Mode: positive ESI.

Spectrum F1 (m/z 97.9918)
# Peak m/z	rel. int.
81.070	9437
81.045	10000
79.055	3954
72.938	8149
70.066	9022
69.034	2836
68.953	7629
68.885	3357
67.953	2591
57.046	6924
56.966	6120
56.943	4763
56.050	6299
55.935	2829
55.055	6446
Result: Reads as inorganic or metal-containing ion. This scan alone may not settle the call. The spectrum may be mixed. RT = 20.0 min Collision energy 55.

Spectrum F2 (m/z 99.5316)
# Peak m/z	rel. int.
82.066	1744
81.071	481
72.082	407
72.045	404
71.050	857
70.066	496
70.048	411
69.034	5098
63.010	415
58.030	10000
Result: Unknown. RT = 20.0 min Collision energy 55.

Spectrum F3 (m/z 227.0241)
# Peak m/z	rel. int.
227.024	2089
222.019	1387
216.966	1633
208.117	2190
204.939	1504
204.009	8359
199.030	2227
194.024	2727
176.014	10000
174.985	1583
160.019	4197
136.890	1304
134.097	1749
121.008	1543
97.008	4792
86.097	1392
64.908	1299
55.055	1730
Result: Mass differences fit CO to 199.030. RT = 20.0 min Collision energy 55.

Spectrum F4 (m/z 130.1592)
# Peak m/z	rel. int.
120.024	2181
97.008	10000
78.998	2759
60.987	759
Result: Ion formula probably C8H20N+. Some main peaks are unassigned, so the spectrum may be mixed. The spectrum may be mixed. RT = 19.9 min Collision energy 55.

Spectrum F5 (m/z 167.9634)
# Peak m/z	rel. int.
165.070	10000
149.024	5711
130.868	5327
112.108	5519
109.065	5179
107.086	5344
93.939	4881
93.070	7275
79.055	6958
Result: Reads as inorganic or metal-containing ion. This scan alone may not settle the call. RT = 20.0 min Collision energy 55.

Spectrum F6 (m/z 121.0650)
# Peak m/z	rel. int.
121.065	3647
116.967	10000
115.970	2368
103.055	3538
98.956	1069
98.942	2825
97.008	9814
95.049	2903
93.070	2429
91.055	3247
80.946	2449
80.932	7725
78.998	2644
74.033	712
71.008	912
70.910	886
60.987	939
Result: Ion formula C8H9O+; adduct and structure open. Some main peaks are unassigned, so the spectrum may be mixed. RT = 19.9 min Collision energy 55.

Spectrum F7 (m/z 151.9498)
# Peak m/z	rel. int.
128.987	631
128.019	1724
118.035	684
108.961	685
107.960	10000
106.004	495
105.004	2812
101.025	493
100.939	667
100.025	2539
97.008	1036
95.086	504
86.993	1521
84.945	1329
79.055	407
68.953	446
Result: Mass differences fit CO2 to 107.960. RT = 20.0 min Collision energy 55.

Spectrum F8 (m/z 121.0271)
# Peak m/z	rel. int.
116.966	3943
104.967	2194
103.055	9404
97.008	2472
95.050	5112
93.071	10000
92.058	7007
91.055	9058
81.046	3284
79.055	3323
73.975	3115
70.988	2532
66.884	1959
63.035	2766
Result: No confident match or formula. The spectrum may be mixed. RT = 20.0 min Collision energy 55.

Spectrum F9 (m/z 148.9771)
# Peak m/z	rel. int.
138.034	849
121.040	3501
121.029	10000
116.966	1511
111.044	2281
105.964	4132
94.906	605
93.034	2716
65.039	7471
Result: No annotation. The spectrum may be mixed. RT = 19.9 min Collision energy 55.

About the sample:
Source: Bacteroides fragilis
Mass spectrometer: Thermo Q-Exactive HF
Run details: treatment: 13C-labelled inulin tracer; strain: ATCC 25285; method: Fmoc-derivatization-LC-HRMS; time: 24 h; material: microbial cells; sample source: Bacteroides fragilis cells
Project: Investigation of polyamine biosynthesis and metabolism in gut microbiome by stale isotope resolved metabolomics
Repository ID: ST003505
